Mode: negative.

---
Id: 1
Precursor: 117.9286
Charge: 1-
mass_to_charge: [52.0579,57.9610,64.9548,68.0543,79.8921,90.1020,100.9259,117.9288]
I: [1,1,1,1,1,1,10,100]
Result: Likely inorganic or metal-containing ion. Confidence 0.65. tR 6.4 min.

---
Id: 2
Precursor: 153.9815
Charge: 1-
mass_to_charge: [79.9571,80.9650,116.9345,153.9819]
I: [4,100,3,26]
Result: C2H4NO5S-; most likely C2H5NO5S as [M-H]-. No structure assigned. Confidence 0.86. tR 6.7 min.
Assigned peaks: 153.9819 precursor | 80.9650 HO3S- loss of C2H3NO2

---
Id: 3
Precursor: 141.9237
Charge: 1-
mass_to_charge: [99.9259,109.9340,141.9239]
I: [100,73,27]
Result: Likely inorganic or metal-containing ion. Confidence 0.65. tR 6.3 min.

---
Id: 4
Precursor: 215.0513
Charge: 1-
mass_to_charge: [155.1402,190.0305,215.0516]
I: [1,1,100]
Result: Likely inorganic or metal-containing ion. A better scan would help confirm this. Confidence 0.78. tR 6.3 min.

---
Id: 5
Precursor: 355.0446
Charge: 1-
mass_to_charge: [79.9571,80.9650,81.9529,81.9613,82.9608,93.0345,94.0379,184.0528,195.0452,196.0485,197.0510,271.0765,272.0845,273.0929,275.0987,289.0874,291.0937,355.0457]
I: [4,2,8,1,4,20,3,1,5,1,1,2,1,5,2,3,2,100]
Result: Best ion formula, uncertain: C18H11O8-. tR 5.2 min.

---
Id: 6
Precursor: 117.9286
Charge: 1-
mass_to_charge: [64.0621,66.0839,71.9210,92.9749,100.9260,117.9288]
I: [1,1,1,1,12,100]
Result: Likely inorganic or metal-containing ion. Confidence 0.65. tR 6.8 min.

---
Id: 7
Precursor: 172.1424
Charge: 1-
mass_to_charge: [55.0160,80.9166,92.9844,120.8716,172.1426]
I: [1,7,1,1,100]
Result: Best ion formula, uncertain: C10H19O2-. The selected precursor is its M+1 isotope peak. tR 5.2 min.

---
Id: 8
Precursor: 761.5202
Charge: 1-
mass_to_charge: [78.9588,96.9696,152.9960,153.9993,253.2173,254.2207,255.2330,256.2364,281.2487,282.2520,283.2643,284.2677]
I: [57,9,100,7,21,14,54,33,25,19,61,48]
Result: Likely the lipid PS 34:1 (C40H76NO10P, [M-H]-). The selected precursor is its M+1 isotope peak. Confidence 0.77. tR 5.4 min.

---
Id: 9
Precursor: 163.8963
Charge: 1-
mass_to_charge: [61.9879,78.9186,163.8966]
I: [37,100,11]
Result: Likely inorganic or metal-containing ion. Confidence 0.65. tR 6.0 min.

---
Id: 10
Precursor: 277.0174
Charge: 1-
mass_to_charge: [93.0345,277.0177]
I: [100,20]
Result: C13H9O5S-; most likely C13H10O5S as [M-H]-. No structure assigned. Confidence 0.78. tR 5.2 min.
Candidates for C13H10O5S [M-H]-, with the chance of each: 2-phenoxycarbonylbenzenesulfonic acid, O=C(Oc1ccccc1)c1ccccc1S(=O)(=O)O 0.31 | 4-phenoxycarbonylbenzenesulfonic acid, O=C(Oc1ccccc1)c1ccc(S(=O)(=O)O)cc1 0.08 | not listed 0.61
Assigned peaks: 277.0177 precursor | 93.0345 C6H5O- loss of C7H4O4S

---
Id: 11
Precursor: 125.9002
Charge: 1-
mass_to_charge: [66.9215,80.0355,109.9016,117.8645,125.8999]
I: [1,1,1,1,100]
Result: Likely inorganic or metal-containing ion. Confidence 0.65. The spectrum may be mixed. tR 6.9 min.

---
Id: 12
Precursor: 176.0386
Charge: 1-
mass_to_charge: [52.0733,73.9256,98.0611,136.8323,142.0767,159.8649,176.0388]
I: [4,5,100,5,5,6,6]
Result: C6H10NO3S-; most likely C6H11NO3S as [M-H]-. No structure assigned. Confidence 0.83. tR 5.6 min.
Assigned peaks: 176.0388 precursor | 98.0611 C5H8NO- loss of CH2O2S

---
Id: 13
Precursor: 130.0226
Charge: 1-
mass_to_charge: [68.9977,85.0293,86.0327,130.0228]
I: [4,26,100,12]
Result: Composition C5H5O4-; not identified further. The selected precursor is its M+1 isotope peak. tR 5.5 min.

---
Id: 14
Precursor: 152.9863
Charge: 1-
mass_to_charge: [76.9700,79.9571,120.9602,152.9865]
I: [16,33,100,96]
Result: [M-H]- of C3H6O5S; best candidate, uncertain: 2-methoxy-2-oxoethanesulfonic acid, COC(=O)CS(=O)(=O)O. Likely class: Organic sulfonic acids and derivatives. Confidence 0.54. tR 6.4 min.
Candidates for C3H6O5S [M-H]-, with the chance of each: 2-methoxy-2-oxoethanesulfonic acid, COC(=O)CS(=O)(=O)O 0.54 | not listed 0.46
Assigned peaks: 152.9865 precursor | 120.9602 C2HO4S- loss of CH4O | 76.9700 CHO2S- loss of C2H4O3

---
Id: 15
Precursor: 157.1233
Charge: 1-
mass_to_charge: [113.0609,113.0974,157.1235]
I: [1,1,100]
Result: Composition C9H17O2-; not identified further. A better scan would help confirm this. Confidence 0.94. tR 5.2 min.
Assigned peaks: 157.1235 precursor | 113.0974 C7H13O- loss of C2H4O | 113.0609 C6H9O2- loss of C3H8

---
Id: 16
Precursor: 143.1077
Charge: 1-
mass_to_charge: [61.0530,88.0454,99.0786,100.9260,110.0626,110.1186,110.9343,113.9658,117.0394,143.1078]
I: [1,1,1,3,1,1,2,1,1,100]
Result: C8H15O2-; most likely C8H16O2 as [M-H]-. No structure assigned. tR 5.1 min.

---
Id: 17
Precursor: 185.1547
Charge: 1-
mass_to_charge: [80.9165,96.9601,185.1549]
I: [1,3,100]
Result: Best ion formula, uncertain: C11H21O2-. A better scan would help confirm this. tR 5.1 min.

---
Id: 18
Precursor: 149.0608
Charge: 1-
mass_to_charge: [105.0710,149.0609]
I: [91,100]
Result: C9H9O2-; most likely C9H10O2 as [M-H]-. No structure assigned. A better scan would help confirm this. Confidence 0.87. tR 5.4 min.
Assigned peaks: 149.0609 precursor | 105.0710 C8H9- loss of CO2

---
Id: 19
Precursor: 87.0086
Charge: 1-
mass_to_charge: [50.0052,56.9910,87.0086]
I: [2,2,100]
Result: Composition C3H3O3-; not identified further. May be an in-source fragment. tR 5.5 min.

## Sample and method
Species: Mus musculus
MS platform: Thermo Exactive Plus Orbitrap
Study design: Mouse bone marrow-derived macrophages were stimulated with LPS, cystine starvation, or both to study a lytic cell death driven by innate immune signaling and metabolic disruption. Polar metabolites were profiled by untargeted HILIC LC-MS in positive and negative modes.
Material: bone marrow-derived macrophages
Treatment: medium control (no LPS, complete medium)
Method: HILIC, negative mode
Time: 9 h
Genotype: wild type
Study: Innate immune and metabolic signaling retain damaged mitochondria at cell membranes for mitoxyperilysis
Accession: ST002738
